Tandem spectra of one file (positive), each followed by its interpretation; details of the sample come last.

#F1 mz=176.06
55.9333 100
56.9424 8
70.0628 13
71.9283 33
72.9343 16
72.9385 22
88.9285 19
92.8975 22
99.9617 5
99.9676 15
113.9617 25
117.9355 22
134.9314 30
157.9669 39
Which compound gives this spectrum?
Likely inorganic or metal-containing ion. RT 1179 s.

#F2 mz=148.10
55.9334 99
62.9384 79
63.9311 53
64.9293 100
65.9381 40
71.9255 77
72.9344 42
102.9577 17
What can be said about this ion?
Likely inorganic or metal-containing ion. A better scan would help confirm this. RT 1179 s.

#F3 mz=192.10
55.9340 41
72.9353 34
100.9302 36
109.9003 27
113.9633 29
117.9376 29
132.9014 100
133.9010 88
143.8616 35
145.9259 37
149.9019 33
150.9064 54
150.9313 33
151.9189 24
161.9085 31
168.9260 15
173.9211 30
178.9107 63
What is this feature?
Likely inorganic or metal-containing ion. RT 1179 s.

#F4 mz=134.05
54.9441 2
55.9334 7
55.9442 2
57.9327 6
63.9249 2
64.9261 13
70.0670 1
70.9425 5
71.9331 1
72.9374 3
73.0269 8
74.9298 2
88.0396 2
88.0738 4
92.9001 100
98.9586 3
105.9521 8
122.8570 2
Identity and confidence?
Likely inorganic or metal-containing ion. RT 1179 s.

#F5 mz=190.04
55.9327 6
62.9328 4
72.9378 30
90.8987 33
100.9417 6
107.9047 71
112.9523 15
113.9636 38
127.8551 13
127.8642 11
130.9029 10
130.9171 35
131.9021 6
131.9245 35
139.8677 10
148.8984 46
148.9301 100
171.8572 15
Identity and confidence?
Likely inorganic or metal-containing ion. RT 1179 s.

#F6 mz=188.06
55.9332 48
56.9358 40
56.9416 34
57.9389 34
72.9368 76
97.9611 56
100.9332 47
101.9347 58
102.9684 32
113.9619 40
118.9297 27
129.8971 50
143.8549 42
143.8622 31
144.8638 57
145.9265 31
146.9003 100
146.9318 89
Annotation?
Likely inorganic or metal-containing ion. A better scan would help confirm this. RT 1179 s.

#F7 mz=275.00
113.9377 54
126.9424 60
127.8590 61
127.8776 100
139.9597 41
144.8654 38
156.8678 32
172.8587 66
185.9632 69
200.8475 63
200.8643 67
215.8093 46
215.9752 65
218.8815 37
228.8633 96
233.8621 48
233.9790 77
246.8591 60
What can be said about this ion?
Likely inorganic or metal-containing ion. A better scan would help confirm this. RT 1178 s.

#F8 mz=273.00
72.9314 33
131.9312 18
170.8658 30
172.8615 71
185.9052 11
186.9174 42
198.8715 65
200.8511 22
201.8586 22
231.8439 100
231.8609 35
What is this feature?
Likely inorganic or metal-containing ion. A better scan would help confirm this. RT 1178 s.

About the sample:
Species: Mus musculus
MS platform: ABI Sciex 5600 TripleTOF
Material: serum
Genotype: wild type
Treatment: none (chow diet)
Sample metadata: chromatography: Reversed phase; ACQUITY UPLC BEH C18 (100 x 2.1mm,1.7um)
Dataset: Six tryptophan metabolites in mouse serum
